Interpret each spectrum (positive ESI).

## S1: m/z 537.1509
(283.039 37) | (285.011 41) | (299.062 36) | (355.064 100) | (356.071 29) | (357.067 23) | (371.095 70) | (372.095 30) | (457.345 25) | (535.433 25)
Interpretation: Reads as siloxane background ion. This scan alone may not settle the call. Estimated probability 0.93. tR 7.5 min.

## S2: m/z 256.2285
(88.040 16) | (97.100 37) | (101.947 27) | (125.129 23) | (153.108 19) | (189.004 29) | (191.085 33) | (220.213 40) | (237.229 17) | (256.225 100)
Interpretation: Fragments with one fitting formula: 88.040 C3H6NO2+. tR 5.8 min.

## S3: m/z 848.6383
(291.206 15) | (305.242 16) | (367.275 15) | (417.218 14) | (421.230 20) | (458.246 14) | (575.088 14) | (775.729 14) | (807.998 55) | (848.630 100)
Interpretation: Tentative composition C42H90NO15+. Another ion of the same compound would help confirm this. tR 6.0 min.

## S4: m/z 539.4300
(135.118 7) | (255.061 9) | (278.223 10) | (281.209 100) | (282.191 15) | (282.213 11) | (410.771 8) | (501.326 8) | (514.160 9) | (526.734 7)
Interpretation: Tentative composition C30H60NaO6+. Another ion of the same compound would help confirm this. Estimated probability 0.64. tR 6.7 min.

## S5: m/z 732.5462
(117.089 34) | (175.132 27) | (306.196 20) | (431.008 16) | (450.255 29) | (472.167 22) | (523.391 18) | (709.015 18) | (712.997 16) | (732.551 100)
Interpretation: Tentative composition C36H78NO13+. Another ion of the same compound would help confirm this. tR 5.5 min.

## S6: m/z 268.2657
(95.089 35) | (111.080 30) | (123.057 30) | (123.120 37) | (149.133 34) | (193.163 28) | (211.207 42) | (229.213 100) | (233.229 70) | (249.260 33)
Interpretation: No confident match or formula. tR 6.9 min.

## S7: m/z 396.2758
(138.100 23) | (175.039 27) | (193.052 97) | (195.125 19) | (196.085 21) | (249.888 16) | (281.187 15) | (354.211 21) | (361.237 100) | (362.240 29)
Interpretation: Tentative composition C22H38NO5+. tR 6.8 min.

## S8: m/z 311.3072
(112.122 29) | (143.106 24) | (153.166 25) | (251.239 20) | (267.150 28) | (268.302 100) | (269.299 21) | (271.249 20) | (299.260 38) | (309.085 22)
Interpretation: Neutral losses: HNCO to 268.302. tR 7.4 min.

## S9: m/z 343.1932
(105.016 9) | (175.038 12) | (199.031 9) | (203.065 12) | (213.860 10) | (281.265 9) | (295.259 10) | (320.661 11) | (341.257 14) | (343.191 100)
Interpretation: Tentative composition C16H32NaO4S+. Another ion of the same compound would help confirm this. tR 7.1 min.

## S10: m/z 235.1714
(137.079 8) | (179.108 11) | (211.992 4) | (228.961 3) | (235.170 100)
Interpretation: Tentative composition C15H23O2+. This scan alone may not settle the call. tR 5.9 min.

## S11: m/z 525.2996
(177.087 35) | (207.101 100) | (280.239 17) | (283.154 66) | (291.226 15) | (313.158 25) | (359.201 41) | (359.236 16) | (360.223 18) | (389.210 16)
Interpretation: Tentative formulas, best first: C27H45N2O6S+, score 0.18. tR 6.1 min.

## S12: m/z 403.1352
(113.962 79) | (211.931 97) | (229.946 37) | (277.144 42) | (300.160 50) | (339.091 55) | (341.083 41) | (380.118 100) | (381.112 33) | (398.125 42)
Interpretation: No confident match or formula. tR 5.6 min.

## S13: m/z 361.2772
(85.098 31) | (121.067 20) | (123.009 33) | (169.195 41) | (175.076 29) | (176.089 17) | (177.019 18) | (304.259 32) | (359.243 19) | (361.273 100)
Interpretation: Fragments with one fitting formula: 169.195 C12H25+. tR 7.3 min.

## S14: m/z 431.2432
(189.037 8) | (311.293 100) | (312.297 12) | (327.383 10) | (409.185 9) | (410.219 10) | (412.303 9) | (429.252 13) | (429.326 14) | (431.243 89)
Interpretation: Tentative composition C20H40NaO6S+. Another ion of the same compound would help confirm this. tR 6.4 min.

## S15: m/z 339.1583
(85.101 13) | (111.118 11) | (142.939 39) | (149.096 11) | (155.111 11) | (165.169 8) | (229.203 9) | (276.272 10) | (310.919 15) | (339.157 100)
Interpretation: Fragments with one fitting formula: 111.118 C8H15+, 85.101 C6H13+. tR 6.5 min.

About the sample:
Source: Homo sapiens
MS platform: maXis
Material: saliva
Extract: methanol-water (4:1)
Clinical group: healthy, caries free
Method: C18 reverse phase, ESI positive, maXis
Dentition stage: Mixed
Study: Children Saliva
Keywords: Saliva Childhood Caries Health
MassIVE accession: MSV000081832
